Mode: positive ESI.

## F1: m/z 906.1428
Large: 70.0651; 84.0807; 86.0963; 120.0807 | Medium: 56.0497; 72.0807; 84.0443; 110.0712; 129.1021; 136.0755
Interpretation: Small ions: 136.0755 C8H10NO+, 129.1021 C6H13N2O+, 120.0807 C8H10N+, 110.0712 C5H8N3+, 86.0963 C5H12N+, 84.0807 C5H10N+, 84.0443 C4H6NO+, 72.0807 C4H10N+, 70.0651 C4H8N+, 56.0497 C3H6N+. Commonly read as 136.0755 (tyrosine immonium), 120.0807 (phenylalanine immonium), 110.0712 (histidine immonium), though other structures fit. No confident formula. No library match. RT = 5.3 min

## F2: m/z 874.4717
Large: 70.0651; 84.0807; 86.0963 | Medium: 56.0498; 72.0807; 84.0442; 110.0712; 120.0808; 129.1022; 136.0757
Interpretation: Small ions: 136.0757 C8H10NO+, 129.1022 C6H13N2O+, 120.0808 C8H10N+, 110.0712 C5H8N3+, 86.0963 C5H12N+, 84.0807 C5H10N+, 84.0442 C4H6NO+, 72.0807 C4H10N+, 70.0651 C4H8N+, 56.0498 C3H6N+. Commonly read as 136.0757 (tyrosine immonium), 120.0808 (phenylalanine immonium), 110.0712 (histidine immonium), though other structures fit. No confident formula. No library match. RT = 5.3 min

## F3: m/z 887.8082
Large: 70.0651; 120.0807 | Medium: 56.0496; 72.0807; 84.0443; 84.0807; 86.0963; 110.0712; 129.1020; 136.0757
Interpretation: Small ions: 136.0757 C8H10NO+, 129.1020 C6H13N2O+, 120.0807 C8H10N+, 110.0712 C5H8N3+, 86.0963 C5H12N+, 84.0807 C5H10N+, 84.0443 C4H6NO+, 72.0807 C4H10N+, 70.0651 C4H8N+, 56.0496 C3H6N+. Commonly read as 136.0757 (tyrosine immonium), 120.0807 (phenylalanine immonium), 110.0712 (histidine immonium), though other structures fit. No confident formula. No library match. RT = 5.3 min

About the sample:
Source: Mus musculus
Acquired on: Q Exactive
Preparation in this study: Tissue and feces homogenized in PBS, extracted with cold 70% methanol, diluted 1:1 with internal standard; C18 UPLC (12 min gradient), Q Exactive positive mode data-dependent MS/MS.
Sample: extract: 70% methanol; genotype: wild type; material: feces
Dataset: BAAT knockout mouse metabolome
Keywords: Mouse, bile acid, BAAT
Repository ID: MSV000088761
